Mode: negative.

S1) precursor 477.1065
[59.0139, 666] <C2H3O2->
[71.0139, 101] <C3H3O2->
[89.0245, 76] <C3H5O3->
[243.0297, 73] <C13H7O5->
[255.0301, 213]
[271.0251, 455]
[299.0212, 124]
[300.0280, 1000] <C15H8O7-•>
[315.0515, 523] <C16H11O7->
[477.1046, 227] <C22H21O12- (precursor)>
Result: Tentatively Neochilenin, COc1c(-c2ccc(OC3OC(CO)C(O)C(O)C3O)c(O)c2)oc2cc(O)cc(O)c2c1=O or a related isomer (C22H22O12, [M-H]-). Likely class: Flavonoids. Collision energy 27.5.

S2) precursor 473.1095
[111.0089, 66] <C5H3O3->
[124.0170, 37]
[135.0454, 62] <C8H7O2->
[136.9884, 30]
[139.0039, 55]
[140.0119, 63]
[149.0098, 27]
[168.0065, 101] <C7H4O5-•>
[179.0354, 54] <C9H7O4->
[183.0300, 1000] <C8H7O5->
Result: Tentative composition C23H21O11-. Collision energy 27.5.

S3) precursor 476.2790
[78.9591, 1000] <O3P->
[92.1006, 20]
[96.9697, 87] <H2O4P->
[152.9961, 159] <C3H6O5P->
[171.0067, 183] <C3H8O6P->
[402.2434, 13]
[476.2795, 441] <C23H43NO7P- (precursor)>
Result: [M-H]- of C23H44NO7P; probably GP-NAE 18:2, CCCCCC=CCC=CCCCCCCCC(=O)NCCOP(=O)(O)OCC(O)CO or a near isomer. Likely class: Glycerophospholipids. Collision energy 27.5.
Structure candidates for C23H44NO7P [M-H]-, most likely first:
- GP-NAE 18:2, CCCCCC=CCC=CCCCCCCCC(=O)NCCOP(=O)(O)OCC(O)CO, p=0.78
- other, p=0.22

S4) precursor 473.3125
[92.1017, 68]
[112.1217, 24]
[168.1644, 23]
[205.1619, 25]
[279.2335, 1000] <C18H31O2->
[362.1028, 23]
[387.2762, 26]
[392.8414, 29]
[439.4242, 25]
[443.8966, 31]
Result: Tentative composition C25H45O8-. Collision energy 27.5.
Structure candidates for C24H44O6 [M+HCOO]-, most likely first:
- Sorbitan monooleate, CCCCCCCCC=CCCCCCCCC(=O)OCC(O)C1OCC(O)C1O, p=0.30
- other, p=0.70

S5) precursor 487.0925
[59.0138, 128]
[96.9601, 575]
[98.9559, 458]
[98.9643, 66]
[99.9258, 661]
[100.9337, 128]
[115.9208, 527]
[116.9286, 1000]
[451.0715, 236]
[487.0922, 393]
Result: Reads as inorganic or metal-containing ion. Collision energy 27.5.

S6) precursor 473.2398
[59.0140, 980] <C2H3O2->
[71.0140, 22]
[89.0247, 11]
[101.0245, 12]
[113.0245, 21]
[161.0454, 12]
[251.1655, 1000] <C15H23O3->
[265.1817, 21]
[293.1756, 19]
[413.2182, 27]
Result: Tentative composition C23H37O10-. Collision energy 27.5.

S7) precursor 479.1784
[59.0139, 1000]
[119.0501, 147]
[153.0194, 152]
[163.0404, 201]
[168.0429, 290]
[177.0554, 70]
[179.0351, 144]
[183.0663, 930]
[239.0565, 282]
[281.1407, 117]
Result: Reads as metal adduct ion. Collision energy 27.5.

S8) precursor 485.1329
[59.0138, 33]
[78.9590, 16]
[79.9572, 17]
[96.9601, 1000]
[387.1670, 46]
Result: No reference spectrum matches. Ranked ion formulas (unconfirmed): C18H29O13S-, score 0.21. Collision energy 27.5.

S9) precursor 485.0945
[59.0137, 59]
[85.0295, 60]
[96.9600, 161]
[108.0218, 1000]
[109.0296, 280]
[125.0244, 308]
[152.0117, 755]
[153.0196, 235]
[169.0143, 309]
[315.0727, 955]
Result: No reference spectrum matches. Ranked ion formulas (unconfirmed): C20H21O14-, score 0.84; C21H25O9S2-, score 0.13. Top candidate: [M-H]- of C20H22O14. Under C20H21O14-: assigned ions: 315.0727 C13H15O9-, 169.0143 C7H5O5-, 153.0196 C7H5O4-, 125.0244 C6H5O3-, 109.0296 C6H5O2-, 85.0295 C4H5O2-, 59.0137 C2H3O2-. Collision energy 27.5.

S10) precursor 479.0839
[59.0138, 112] <C2H3O2->
[107.0139, 183]
[109.0299, 105] <C6H5O2->
[137.0246, 293] <C7H5O3->
[151.0039, 614]
[169.0143, 110] <C7H5O5->
[178.9988, 537]
[316.0228, 291] <C15H8O8-•>
[317.0307, 857] <C15H9O8->
[479.0836, 1000] <C21H19O13- (precursor)>
Result: Likely formula C21H20O13 ([M-H]-, ion C21H19O13-). Likely class: Flavonoids. Collision energy 27.5.
Structure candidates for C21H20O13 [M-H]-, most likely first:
- Cannabiscitrin, O=c1c(O)c(-c2cc(O)c(O)c(OC3OC(CO)C(O)C(O)C3O)c2)oc2cc(O)cc(O)c12, p=0.15
- other, p=0.85

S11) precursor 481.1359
[85.0295, 261] <C4H5O2->
[111.0089, 157] <C5H3O3->
[217.0509, 273] <C12H9O4->
[223.0463, 245] <C7H11O8->
[245.0458, 419] <C13H9O5->
[259.0613, 1000] <C14H11O5->
[260.0689, 278] <C14H12O5-•>
[274.0851, 199] <C15H14O5-•>
[318.0747, 346] <C16H14O7-•>
[481.1356, 371] <C22H25O12- (precursor)>
Result: Tentative composition C22H25O12-. Collision energy 27.5.

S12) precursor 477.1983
[59.0139, 875] <C2H3O2->
[71.0138, 99] <C3H3O2->
[85.0296, 46] <C4H5O2->
[101.0247, 51] <C4H5O3->
[121.0295, 143] <C7H5O2->
[161.0456, 104] <C6H9O5->
[166.0636, 1000] <C9H10O3-•>
[181.0872, 821] <C10H13O3->
[235.0827, 94] <C9H15O7->
[417.1769, 92] <C19H29O10- (loss of C2H4O2)>
Result: Tentatively COc1cc(CCCO)ccc1OC(CO)COC1OC(CO)C(O)C(O)C1O or a related isomer (C19H30O10, [M+CH3COO]-). Collision energy 27.5.
Structure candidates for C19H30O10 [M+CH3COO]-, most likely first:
- COc1cc(CCCO)ccc1OC(CO)COC1OC(CO)C(O)C(O)C1O, p=0.53
- other, p=0.47

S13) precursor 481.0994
[59.0138, 269] <C2H3O2->
[125.0245, 1000] <C6H5O3->
[151.0038, 322]
[165.0193, 269] <C8H5O4->
[178.9987, 297]
[193.0144, 729] <C9H5O5->
[283.0253, 233]
[421.2089, 292]
[463.0896, 437] <C21H19O12- (loss of H2O)>
[481.0981, 472] <C21H21O13- (precursor)>
Result: Tentatively O=C1c2c(O)cc(O)cc2OC(c2cc(O)c(OC3OC(CO)C(O)C(O)C3O)c(O)c2)C1O or a related isomer (C21H22O13, [M-H]-). Likely class: Flavonoids. Collision energy 27.5.

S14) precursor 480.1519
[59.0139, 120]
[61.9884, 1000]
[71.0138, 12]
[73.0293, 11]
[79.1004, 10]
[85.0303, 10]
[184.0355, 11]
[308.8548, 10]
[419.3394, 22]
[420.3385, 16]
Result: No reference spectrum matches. Ranked ion formulas (unconfirmed): C22H26NO11-, score 0.70. By mass alone: 59.0139 C2H3O2-. Collision energy 27.5.

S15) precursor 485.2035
[96.9601, 853]
[151.0039, 369]
[151.0766, 400] <C9H11O2->
[201.1288, 215] <C14H17O->
[204.1157, 282] <C13H16O2-•>
[219.1392, 446] <C14H19O2->
[263.1292, 1000] <C15H19O4->
[284.0328, 225]
[285.0408, 317]
[447.0934, 240]
Result: Tentative composition C23H33O11-. Collision energy 27.5.

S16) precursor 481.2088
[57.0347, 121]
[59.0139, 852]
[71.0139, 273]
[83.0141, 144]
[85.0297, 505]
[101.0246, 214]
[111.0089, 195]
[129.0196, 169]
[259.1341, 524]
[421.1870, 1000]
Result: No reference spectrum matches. Ranked ion formulas (unconfirmed): C24H33O10-, score 0.60. Top candidate: [M-H]- of C24H34O10. Under C24H33O10-: peaks explained: 421.1870 C22H29O8-, 259.1341 C16H19O3-, 129.0196 C5H5O4-, 111.0089 C5H3O3-, 101.0246 C4H5O3-, 85.0297 C4H5O2-, 83.0141 C4H3O2-, 71.0139 C3H3O2-, 59.0139 C2H3O2-, 57.0347 C3H5O-. Losses from the precursor: C2H4O2 to 421.1870. Collision energy 27.5.

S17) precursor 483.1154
[59.0138, 240] <C2H3O2->
[71.0138, 150] <C3H3O2->
[96.9602, 197]
[107.0141, 155]
[116.9287, 266]
[125.0246, 671] <C6H5O3->
[139.0039, 201]
[140.0117, 198] <C6H4O4-•>
[169.0145, 642] <C7H5O5->
[483.1148, 1000] <C21H23O13- (precursor)>
Result: Tentatively COc1cc(OC2OC(COC(=O)c3cc(O)c(O)c(O)c3)C(O)C(O)C2O)cc(O)c1OC or a related isomer (C21H24O13, [M-H]-). Likely class: Organooxygen compounds. Collision energy 27.5.
Structure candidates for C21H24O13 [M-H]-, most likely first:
- COc1cc(OC2OC(COC(=O)c3cc(O)c(O)c(O)c3)C(O)C(O)C2O)cc(O)c1OC, p=0.07
- COc1cc(OC2OC(COC(=O)c3cc(O)c(O)c(O)c3)C(O)C(O)C2O)cc(OC)c1O, p=0.03
- other, p=0.90

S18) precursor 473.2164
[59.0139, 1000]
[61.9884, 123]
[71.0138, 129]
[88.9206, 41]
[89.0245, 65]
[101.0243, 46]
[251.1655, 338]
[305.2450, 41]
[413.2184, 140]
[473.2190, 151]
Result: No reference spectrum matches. Formula: undetermined. By mass alone: 89.0245 C3H5O3-, 71.0138 C3H3O2-, 59.0139 C2H3O2-. Collision energy 27.5.

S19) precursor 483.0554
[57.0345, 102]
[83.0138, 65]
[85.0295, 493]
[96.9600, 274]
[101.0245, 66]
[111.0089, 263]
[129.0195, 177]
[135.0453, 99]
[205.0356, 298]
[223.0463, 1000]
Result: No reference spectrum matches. Ranked ion formulas (unconfirmed): C15H19N2O14S-, score 0.09. By mass alone: 111.0089 C5H3O3-, 101.0245 C4H5O3-, 85.0295 C4H5O2-, 83.0138 C4H3O2-, 57.0345 C3H5O-. Collision energy 27.5.

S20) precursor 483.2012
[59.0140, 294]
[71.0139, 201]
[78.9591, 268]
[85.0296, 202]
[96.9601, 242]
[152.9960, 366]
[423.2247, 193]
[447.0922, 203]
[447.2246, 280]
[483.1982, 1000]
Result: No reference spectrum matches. Formula: undetermined. Losses from the precursor: HCl to 447.2246. By mass alone: 85.0296 C4H5O2-, 71.0139 C3H3O2-, 59.0140 C2H3O2-. Collision energy 27.5.

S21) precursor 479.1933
[59.0139, 777] <C2H3O2->
[71.0139, 275] <C3H3O2->
[85.0294, 150] <C4H5O2->
[101.0244, 213] <C4H5O3->
[113.0247, 97] <C5H5O3->
[199.1341, 101] <C11H19O3->
[207.1028, 122] <C12H15O3->
[225.1137, 207] <C12H17O4->
[257.1188, 571] <C16H17O3->
[419.1722, 1000] <C22H27O8- (loss of C2H4O2)>
Result: Tentative composition C24H31O10-. Collision energy 27.5.

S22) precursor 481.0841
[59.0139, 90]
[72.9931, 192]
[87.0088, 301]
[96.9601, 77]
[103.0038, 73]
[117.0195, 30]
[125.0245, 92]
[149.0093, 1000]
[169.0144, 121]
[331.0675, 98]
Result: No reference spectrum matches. Ranked ion formulas (unconfirmed): C28H18O6P-, score 0.54; C18H25O11S2-, score 0.24. Top candidate: [M-H]- of C28H19O6P. Under C28H18O6P-: peaks explained: 125.0245 C6H5O3-, 87.0088 C3H3O3-, 72.9931 C2HO3-, 59.0139 C2H3O2-. Collision energy 27.5.

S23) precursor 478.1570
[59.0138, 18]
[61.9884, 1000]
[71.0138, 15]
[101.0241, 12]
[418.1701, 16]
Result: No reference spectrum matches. Ranked ion formulas (unconfirmed): C19H28NO13-, score 0.89. Collision energy 27.5.

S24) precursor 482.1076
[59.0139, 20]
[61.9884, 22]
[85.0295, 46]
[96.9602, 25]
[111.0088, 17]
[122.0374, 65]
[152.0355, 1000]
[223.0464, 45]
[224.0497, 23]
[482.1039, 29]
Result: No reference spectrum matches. Ranked ion formulas (unconfirmed): C16H24N3O12S-, score 0.64; C24H20NO10-, score 0.12. Under C16H24N3O12S-: main product ions: 223.0464 C7H11O8-, 152.0355 C7H6NO3-, 85.0295 C4H5O2-. Collision energy 27.5.

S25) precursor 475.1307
[71.0138, 209] <C3H3O2->
[72.9931, 43] <C2HO3->
[89.0245, 28]
[115.0037, 614] <C4H3O4->
[133.0143, 1000] <C4H5O5->
Result: Tentative composition C16H27O16-. Collision energy 27.5.

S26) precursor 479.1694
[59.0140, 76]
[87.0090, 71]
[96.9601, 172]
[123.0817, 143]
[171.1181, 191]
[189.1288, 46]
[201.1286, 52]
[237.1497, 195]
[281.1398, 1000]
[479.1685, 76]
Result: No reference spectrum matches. Ranked ion formulas (unconfirmed): C27H27O8-, score 0.21. By mass alone: 171.1181 C13H15-, 123.0817 C8H11O-, 87.0090 C3H3O3-, 59.0140 C2H3O2-. Collision energy 27.5.

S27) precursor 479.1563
[108.0218, 70]
[122.0377, 84]
[137.0244, 303] <C7H5O3->
[138.0323, 145] <C7H6O3-•>
[150.0325, 60]
[151.0402, 98] <C8H7O3->
[164.0117, 208]
[165.0194, 138] <C8H5O4->
[179.0350, 209] <C9H7O4->
[317.1034, 1000] <C17H17O6->
Result: Tentatively COc1cc(O)c2c(c1)OC(c1ccc(OC3OC(CO)C(O)C(O)C3O)c(OC)c1)C(O)C2 or a related isomer (C23H28O11, [M-H]-). Likely class: Flavonoids. Collision energy 27.5.

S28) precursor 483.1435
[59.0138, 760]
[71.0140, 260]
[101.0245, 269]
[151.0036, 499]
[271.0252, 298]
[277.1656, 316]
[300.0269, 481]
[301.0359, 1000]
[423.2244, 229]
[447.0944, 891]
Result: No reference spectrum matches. Formula: undetermined. By mass alone: 101.0245 C4H5O3-, 71.0140 C3H3O2-, 59.0138 C2H3O2-. Collision energy 27.5.

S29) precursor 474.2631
[59.0139, 49] <C2H3O2->
[78.9591, 1000] <O3P->
[92.1012, 11]
[96.9696, 97] <H2O4P->
[152.9960, 136] <C3H6O5P->
[171.0064, 178] <C3H8O6P->
[400.2253, 13]
[474.2632, 446] <C23H41NO7P- (precursor)>
Result: Tentatively GP-NAE 18:3, CCC=CCC=CCC=CCCCCCCCC(=O)NCCOP(=O)(O)OCC(O)CO or a related isomer (C23H42NO7P, [M-H]-). Likely class: Glycerophospholipids. Collision energy 27.5.
Structure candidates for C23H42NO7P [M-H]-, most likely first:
- GP-NAE 18:3, CCC=CCC=CCC=CCCCCCCCC(=O)NCCOP(=O)(O)OCC(O)CO, p=0.58
- CCC=CCC=CCC=CCCCCCCCC(=O)C(CN)OP(=O)(O)OCC(O)CO, p=0.06
- other, p=0.36

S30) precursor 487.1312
[57.0346, 77] <C3H5O->
[59.0140, 36]
[73.0297, 51] <C3H5O2->
[83.0141, 42] <C4H3O2->
[101.0244, 709] <C4H5O3->
[115.0038, 36]
[127.0035, 62] <C5H3O4->
[133.0142, 44] <C4H5O5->
[145.0143, 1000] <C5H5O5->
[165.0404, 41] <C5H9O6->
Result: Likely formula C17H28O16 ([M-H]-, ion C17H27O16-). Collision energy 27.5.

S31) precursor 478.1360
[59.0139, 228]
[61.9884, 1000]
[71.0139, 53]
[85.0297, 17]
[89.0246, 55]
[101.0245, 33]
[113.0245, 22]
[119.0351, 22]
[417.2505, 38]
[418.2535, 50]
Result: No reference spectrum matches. Ranked ion formulas (unconfirmed): C22H24NO11-, score 0.89. Under C22H24NO11-: assigned ions: 89.0246 C3H5O3-, 71.0139 C3H3O2-, 59.0139 C2H3O2-. Collision energy 27.5.

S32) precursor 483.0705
[59.0139, 36]
[96.9602, 39]
[151.0038, 33]
[227.0354, 648] <C13H7O4->
[229.0504, 18]
[255.0302, 803]
[256.0377, 81]
[284.0329, 998] <C15H8O6-•>
[285.0408, 271] <C15H9O6->
[447.0940, 1000] <C21H19O11- (loss of HCl)>
Result: Tentatively Kaempferol-3-O-glucoside, O=c1c(OC2OC(CO)C(O)C(O)C2O)c(-c2ccc(O)cc2)oc2cc(O)cc(O)c12 or a related isomer (C21H20O11, [M+Cl]-). Collision energy 27.5.
Structure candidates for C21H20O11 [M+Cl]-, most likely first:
- Kaempferol-3-O-glucoside, O=c1c(OC2OC(CO)C(O)C(O)C2O)c(-c2ccc(O)cc2)oc2cc(O)cc(O)c12, p=0.52
- O=c1c(OCC2OC(O)C(O)C(O)C2O)c(-c2ccc(O)cc2)oc2cc(O)cc(O)c12, p=0.06
- O=c1c(OC2(O)COC(CO)C(O)C2O)c(-c2ccc(O)cc2)oc2cc(O)cc(O)c12, p=0.05
- O=c1c(OC2C(O)OC(CO)C(O)C2O)c(-c2ccc(O)cc2)oc2cc(O)cc(O)c12, p=0.04
- kaempferol 3-O-glucofuranoside, O=c1c(OC2OC(C(O)CO)C(O)C2O)c(-c2ccc(O)cc2)oc2cc(O)cc(O)c12, p=0.03
- other, p=0.30

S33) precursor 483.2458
[59.0139, 822] <C2H3O2->
[71.0139, 373] <C3H3O2->
[85.0296, 260] <C4H5O2->
[101.0245, 525] <C4H5O3->
[151.0038, 512]
[178.9988, 205]
[277.1658, 601] <C13H25O6->
[301.0358, 770]
[423.2248, 1000] <C19H35O10- (loss of C2H4O2)>
[447.0943, 377]
Result: Likely formula C19H36O10 ([M+CH3COO]-, ion C21H39O12-). Likely class: Fatty Acyls. Collision energy 27.5.

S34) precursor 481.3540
[68.0406, 46]
[92.1008, 78]
[95.0507, 252] <C6H7O->
[97.0659, 858] <C6H9O->
[115.0769, 313] <C6H11O2->
[141.0560, 54] <C7H9O3->
[159.0669, 201] <C7H11O4->
[280.7476, 49]
[425.7105, 44]
[481.3549, 1000] <C28H49O6- (precursor)>
Result: Tentative composition C28H49O6-. Collision energy 27.5.

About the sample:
Source given for the study: Cercis glabra
Acquired on: Q Exactive
Project: Reference metabolome of Cercis glabra, several tissues, redundant spectra removed
